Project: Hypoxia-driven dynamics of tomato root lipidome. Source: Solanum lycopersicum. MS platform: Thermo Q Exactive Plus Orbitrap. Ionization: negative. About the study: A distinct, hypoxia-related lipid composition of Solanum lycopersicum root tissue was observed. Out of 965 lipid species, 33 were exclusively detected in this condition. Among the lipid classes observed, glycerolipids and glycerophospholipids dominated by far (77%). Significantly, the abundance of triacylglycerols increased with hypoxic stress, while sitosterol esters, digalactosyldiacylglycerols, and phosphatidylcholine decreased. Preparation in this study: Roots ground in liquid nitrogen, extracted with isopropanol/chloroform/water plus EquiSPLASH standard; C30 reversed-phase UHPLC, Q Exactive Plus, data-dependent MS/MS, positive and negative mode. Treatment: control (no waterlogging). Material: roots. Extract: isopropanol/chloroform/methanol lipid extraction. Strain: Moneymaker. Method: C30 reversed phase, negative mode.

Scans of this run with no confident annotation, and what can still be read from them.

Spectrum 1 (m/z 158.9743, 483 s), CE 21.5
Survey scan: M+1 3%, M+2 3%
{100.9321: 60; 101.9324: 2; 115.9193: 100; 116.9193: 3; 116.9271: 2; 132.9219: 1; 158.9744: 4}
Reads as inorganic or metal-containing ion.

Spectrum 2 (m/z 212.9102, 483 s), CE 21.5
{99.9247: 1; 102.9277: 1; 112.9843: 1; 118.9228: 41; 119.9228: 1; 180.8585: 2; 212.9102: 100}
Reads as inorganic or metal-containing ion.

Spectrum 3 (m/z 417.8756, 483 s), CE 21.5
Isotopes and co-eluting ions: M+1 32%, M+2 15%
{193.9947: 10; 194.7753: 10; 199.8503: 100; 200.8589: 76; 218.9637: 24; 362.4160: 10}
Reads as inorganic or metal-containing ion.
